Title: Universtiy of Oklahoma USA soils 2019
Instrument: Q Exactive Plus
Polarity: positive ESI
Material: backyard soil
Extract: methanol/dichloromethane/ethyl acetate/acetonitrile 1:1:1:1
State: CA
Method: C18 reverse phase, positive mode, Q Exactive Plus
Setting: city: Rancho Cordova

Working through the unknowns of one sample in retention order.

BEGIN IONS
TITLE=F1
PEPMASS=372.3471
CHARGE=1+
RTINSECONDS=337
55.0551 21 C4H7+
57.0705 24 C4H9+
58.0659 12
69.0704 17 C5H9+
70.0658 127 C4H8N+
71.0863 18 C5H11+
73.0304 12
88.0762 172 C4H10NO+
99.0806 13
102.0918 85 C5H12NO+
106.0865 68 C4H12NO2+
310.3104 12
354.3359 393
372.3466 999 C22H46NO3+ (precursor)
END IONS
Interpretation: The ion is C22H46NO3+. (p = 0.99)

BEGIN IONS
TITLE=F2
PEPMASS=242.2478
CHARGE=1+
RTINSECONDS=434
57.0706 101 C4H9+
64.8883 11
67.0546 10 C5H7+
69.0704 22 C5H9+
71.0862 14 C5H11+
74.0606 27 C3H8NO+
88.0762 138 C4H10NO+
94.9705 9
95.0853 11 C7H11+
102.0915 70 C5H12NO+
227.2047 11
242.2475 999 C15H32NO+ (precursor)
END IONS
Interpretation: Tentatively Pentadecanamide, CCCCCCCCCCCCCCC(N)=O or a related isomer (C15H31NO, [M+H]+). (p = 0.52).
Candidates for C15H31NO [M+H]+, with the chance of each: Pentadecanamide, CCCCCCCCCCCCCCC(N)=O, p=29% | something else, p=71%

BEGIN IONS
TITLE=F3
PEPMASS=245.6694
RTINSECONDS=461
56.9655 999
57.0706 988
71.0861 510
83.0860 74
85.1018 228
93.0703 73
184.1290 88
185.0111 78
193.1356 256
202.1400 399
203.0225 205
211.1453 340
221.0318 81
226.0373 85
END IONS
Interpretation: No confident match or formula.
